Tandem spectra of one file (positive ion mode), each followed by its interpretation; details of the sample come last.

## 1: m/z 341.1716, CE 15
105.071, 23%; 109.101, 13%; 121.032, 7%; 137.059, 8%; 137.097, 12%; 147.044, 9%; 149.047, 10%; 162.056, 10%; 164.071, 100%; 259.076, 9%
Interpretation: Fragments with one fitting formula: 109.101 C8H13+, 105.071 C8H9+. RT 2.3 min.

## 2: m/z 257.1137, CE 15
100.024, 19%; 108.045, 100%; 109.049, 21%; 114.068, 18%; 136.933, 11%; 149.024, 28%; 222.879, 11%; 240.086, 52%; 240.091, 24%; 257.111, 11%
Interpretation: Tentative composition C11H17N2O5+. (p = 0.58). RT 1.6 min.
Peaks: 108.045 C6H6NO+; 149.024 C8H5O3+; 240.086 C11H14NO5+ (NH3 lost); 257.111 C11H17N2O5+ precursor
Ranked candidates for C11H16N2O5 [M+H]+: 38% 1-(beta-Ribofuranosyl)-1,4-dihydronicotinamide, NC(=O)C1=CN(C2OC(CO)C(O)C2O)C=CC1; 62% none of these

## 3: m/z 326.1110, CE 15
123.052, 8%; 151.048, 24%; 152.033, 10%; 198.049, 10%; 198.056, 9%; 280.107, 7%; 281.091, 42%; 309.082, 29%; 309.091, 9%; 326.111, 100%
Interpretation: Likely indol-3-ylacetylglutamine, NC(=O)CCC(NC(=O)Cc1c[nH]c2ccccc12)C(=O)O (C15H17N3O4, [M+Na]+). Likely class: Carboxylic acids and derivatives. A better scan would help confirm this. (p = 0.70). RT 2.4 min.
Peaks: 123.052 C4H8N2NaO+; 151.048 C5H8N2NaO2+; 198.049 C5H9N3NaO4+; 198.056 C12H8NO2+; 280.107 C14H15N3NaO2+ (CH2O2 lost); 281.091 C14H14N2NaO3+ (CH3NO lost); 326.111 C15H17N3NaO4+ precursor
Ranked candidates for C15H17N3O4 [M+Na]+: 70% indol-3-ylacetylglutamine, NC(=O)CCC(NC(=O)Cc1c[nH]c2ccccc12)C(=O)O; 3% NC(=O)CCC(NC(=O)Cc1cc2ccccc2[nH]1)C(=O)O; 27% none of these

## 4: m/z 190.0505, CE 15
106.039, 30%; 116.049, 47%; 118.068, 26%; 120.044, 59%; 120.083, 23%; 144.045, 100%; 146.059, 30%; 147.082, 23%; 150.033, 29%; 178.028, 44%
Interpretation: Tentative composition C10H8NO3+. (p = 0.87). RT 2.1 min.
Peaks: 116.049 C8H6N+ (C2H2O3 lost); 120.044 C7H6NO+ (C3H2O2 lost); 144.045 C9H6NO+ (CH2O2 lost)
Ranked candidates for C10H7NO3 [M+H]+: 9% Kynurenic acid, O=C(O)c1cc(=O)c2ccccc2[nH]1; 5% 2-formylindole-2-carboxylic acid, O=CC1(C(=O)O)C=c2ccccc2=N1; 86% none of these

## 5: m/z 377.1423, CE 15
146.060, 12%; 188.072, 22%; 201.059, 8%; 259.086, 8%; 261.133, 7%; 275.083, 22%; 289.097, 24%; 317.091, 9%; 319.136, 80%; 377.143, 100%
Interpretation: Composition C17H21N4O6+; not identified further. A better scan would help confirm this. RT 2.2 min.

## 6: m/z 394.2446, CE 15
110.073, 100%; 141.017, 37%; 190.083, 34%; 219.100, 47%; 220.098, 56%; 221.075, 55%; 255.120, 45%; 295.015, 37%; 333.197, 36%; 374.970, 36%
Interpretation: Unknown. RT 2.5 min.

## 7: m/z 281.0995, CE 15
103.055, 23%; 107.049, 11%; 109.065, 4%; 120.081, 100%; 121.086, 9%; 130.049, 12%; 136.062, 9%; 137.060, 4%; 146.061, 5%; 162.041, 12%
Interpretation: Likely formula C10H12N6O4 ([M+H]+, ion C10H13N6O4+). A better scan would help confirm this. (p = 0.72). RT 2.0 min.
Peaks: 130.049 C5H8NO3+; 162.041 C6H4N5O+
Ranked candidates for C10H12N6O4 [M+H]+: 15% 3-hydroxy-2-(7H-purin-6-ylcarbamoylamino)butanoic acid, CC(O)C(NC(=O)Nc1ncnc2nc[nH]c12)C(=O)O; 85% none of these

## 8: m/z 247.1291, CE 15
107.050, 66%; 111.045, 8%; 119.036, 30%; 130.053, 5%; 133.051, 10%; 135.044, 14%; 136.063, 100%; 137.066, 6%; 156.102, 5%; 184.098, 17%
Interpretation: Tentative composition C10H19N2O5+. A better scan would help confirm this. (p = 0.66). RT 1.8 min.
Peaks: 107.050 C7H7O+; 111.045 C6H7O2+; 135.044 C8H7O2+; 156.102 C8H14NO2+ (C2H5NO3 lost); 184.098 C9H14NO3+ (CH5NO2 lost)

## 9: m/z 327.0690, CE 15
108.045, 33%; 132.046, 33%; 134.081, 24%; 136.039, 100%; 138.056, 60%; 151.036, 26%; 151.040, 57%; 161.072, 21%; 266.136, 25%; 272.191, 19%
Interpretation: Mass differences fit C6H8O6 to 151.036. Fragments with one fitting formula: 138.056 C7H8NO2+, 134.081 C5H12NO3+. RT 1.9 min.

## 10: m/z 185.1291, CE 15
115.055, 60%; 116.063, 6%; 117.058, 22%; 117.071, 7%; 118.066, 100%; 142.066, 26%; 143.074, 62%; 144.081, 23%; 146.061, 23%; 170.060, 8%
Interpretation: Tentative composition C9H17N2O2+. Much of the strong signal is not assigned to this ion. RT 2.0 min.

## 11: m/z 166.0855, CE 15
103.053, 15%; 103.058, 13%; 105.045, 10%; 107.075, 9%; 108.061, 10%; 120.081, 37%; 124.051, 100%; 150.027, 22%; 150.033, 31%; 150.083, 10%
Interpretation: Tentative composition C9H12NO2+. (p = 0.72). RT 1.6 min.
Peaks: 103.053 C8H7+ (CH5NO2 lost); 120.081 C8H10N+ (CH2O2 lost)
Ranked candidates for C9H11NO2 [M+H]+: 10% Phenylalanine, NC(Cc1ccccc1)C(=O)O; 90% none of these

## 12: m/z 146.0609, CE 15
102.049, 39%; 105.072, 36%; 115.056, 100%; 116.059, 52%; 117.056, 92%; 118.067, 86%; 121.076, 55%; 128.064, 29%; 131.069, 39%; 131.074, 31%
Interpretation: Tentative composition C9H8NO+. May be an in-source fragment. Much of the strong signal is not assigned to this ion. RT 2.0 min.

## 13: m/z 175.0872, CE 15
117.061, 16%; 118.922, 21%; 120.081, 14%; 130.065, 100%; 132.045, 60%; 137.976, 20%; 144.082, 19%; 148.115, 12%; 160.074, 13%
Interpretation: Tentative composition C10H11N2O+. May be an in-source fragment. (p = 0.82). RT 1.6 min.
Peaks: 120.081 C8H10N+ (C2HNO lost); 130.065 C9H8N+ (CH3NO lost); 132.045 C8H6NO+ (C2H5N lost)

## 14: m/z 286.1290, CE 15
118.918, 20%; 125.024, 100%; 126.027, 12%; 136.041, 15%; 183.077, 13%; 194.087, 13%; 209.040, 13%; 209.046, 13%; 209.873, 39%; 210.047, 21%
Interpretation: Tentative composition C13H20NO6+. A better scan would help confirm this. Much of the strong signal is not assigned to this ion. RT 1.6 min.

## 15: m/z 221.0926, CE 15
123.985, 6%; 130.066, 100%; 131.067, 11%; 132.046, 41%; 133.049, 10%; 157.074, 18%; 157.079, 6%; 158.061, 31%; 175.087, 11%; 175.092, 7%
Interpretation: [M+H]+ of C11H12N2O3; best candidate, uncertain: Oxindolylalanine, NC(CC1C(=O)Nc2ccccc21)C(=O)O. (p = 0.52). RT 1.5 min.
Peaks: 130.066 C9H8N+ (C2H5NO3 lost); 132.046 C8H6NO+ (C3H7NO2 lost); 158.061 C10H8NO+ (CH5NO2 lost); 175.087 C10H11N2O+ (CH2O2 lost)
Ranked candidates for C11H12N2O3 [M+H]+: 52% Oxindolylalanine, NC(CC1C(=O)Nc2ccccc21)C(=O)O; 3% 2-amino-3-(3-hydroxyindol-3-yl)propanoic acid, NC(CC1(O)C=Nc2ccccc21)C(=O)O; 3% NC1CC2(O)C(O)c3ccccc3N2C1=O (in silico); 42% none of these

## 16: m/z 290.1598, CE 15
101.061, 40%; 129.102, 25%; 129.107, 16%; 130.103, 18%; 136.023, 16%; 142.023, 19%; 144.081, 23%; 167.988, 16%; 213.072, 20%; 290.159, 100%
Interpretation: Tentative composition C13H24NO6+. A better scan would help confirm this. RT 1.7 min.

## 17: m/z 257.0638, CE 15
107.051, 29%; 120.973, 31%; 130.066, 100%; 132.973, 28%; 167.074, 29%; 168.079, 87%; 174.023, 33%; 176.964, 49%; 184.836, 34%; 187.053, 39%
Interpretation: Unknown. RT 2.4 min.

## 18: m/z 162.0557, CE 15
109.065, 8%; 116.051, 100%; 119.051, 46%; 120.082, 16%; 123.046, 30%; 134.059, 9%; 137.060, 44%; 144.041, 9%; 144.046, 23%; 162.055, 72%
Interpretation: Composition C9H8NO2+; not identified further. A better scan would help confirm this. RT 2.1 min.

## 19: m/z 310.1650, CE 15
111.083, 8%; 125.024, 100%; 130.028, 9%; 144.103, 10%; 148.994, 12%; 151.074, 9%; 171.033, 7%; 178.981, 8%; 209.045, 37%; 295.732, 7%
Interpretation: Tentative composition C16H24NO5+. (p = 0.60). RT 2.2 min.
Peaks: 125.024 C6H5O3+; 144.103 C7H14NO2+; 209.045 C10H9O5+

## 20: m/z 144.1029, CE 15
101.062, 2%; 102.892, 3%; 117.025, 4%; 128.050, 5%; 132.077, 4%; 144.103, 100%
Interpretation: Tentative composition C7H14NO2+. A better scan would help confirm this. RT 1.5 min.

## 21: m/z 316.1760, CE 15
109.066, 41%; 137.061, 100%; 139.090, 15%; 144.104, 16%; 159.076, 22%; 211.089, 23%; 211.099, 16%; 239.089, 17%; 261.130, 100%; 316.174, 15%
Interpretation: Composition C15H26NO6+; not identified further. A better scan would help confirm this. Much of the strong signal is not assigned to this ion. RT 2.0 min.

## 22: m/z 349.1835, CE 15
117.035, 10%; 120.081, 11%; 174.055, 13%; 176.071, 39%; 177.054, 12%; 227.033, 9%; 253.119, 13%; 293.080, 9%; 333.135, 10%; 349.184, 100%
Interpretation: Fragments with one fitting formula: 120.081 C8H10N+. Often a marker: 120.081 (phenylalanine immonium); isomers are possible. RT 2.2 min.

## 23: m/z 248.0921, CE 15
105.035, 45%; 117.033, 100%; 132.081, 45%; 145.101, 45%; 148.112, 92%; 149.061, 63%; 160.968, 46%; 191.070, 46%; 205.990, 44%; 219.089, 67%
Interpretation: Tentative composition C13H14NO4+. (p = 0.58). RT 2.4 min.
Peaks: 105.035 C7H5O+; 117.033 C8H5O+; 132.081 C9H10N+; 145.101 C11H13+; 148.112 C10H14N+ (C3O4 lost); 149.061 C9H9O2+ (C4H5NO2 lost); 191.070 C11H11O3+ (C2H3NO lost)

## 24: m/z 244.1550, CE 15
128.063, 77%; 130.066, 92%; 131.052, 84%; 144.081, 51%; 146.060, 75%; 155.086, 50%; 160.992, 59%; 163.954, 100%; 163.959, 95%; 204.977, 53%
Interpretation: Tentative composition C12H22NO4+. A better scan would help confirm this. Much of the strong signal is not assigned to this ion. RT 2.1 min.

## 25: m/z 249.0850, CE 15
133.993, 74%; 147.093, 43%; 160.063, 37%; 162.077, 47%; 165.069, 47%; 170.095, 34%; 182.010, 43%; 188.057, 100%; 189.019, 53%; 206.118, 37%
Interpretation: Tentative composition C10H14N2NaO4+. A better scan would help confirm this. Much of the strong signal is not assigned to this ion. RT 1.8 min.

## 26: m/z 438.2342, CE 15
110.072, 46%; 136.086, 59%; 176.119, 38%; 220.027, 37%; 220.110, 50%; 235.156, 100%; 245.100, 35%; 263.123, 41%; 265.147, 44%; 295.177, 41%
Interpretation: Mass differences fit C8H13NO5 to 235.156. RT 2.5 min.

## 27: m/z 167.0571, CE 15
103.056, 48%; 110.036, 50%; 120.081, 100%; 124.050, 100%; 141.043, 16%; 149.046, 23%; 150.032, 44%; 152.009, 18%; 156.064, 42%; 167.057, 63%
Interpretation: Composition C6H7N4O2+; not identified further. A better scan would help confirm this. RT 1.7 min.

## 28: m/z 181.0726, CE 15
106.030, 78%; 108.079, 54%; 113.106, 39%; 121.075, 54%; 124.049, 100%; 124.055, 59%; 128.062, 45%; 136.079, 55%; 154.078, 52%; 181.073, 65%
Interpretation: Tentative composition C7H9N4O2+. A better scan would help confirm this. Much of the strong signal is not assigned to this ion. RT 2.0 min.

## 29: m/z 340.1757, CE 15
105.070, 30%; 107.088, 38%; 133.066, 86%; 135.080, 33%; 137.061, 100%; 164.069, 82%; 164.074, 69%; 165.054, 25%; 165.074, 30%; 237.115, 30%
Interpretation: Tentative composition C17H26NO6+. (p = 0.58). RT 2.2 min.
Peaks: 105.070 C8H9+; 133.066 C9H9O+; 135.080 C9H11O+; 137.061 C8H9O2+; 165.054 C9H9O3+

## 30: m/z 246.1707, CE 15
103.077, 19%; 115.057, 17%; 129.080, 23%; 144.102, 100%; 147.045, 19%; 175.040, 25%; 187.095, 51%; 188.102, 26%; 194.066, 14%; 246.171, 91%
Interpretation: Composition C12H24NO4+; not identified further. A better scan would help confirm this. (p = 0.92). RT 2.1 min.
Peaks: 144.102 C7H14NO2+; 187.095 C9H15O4+ (C3H9N lost); 246.171 C12H24NO4+ precursor

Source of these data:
Mass spectrometer: Waters SYNAPT G2-S
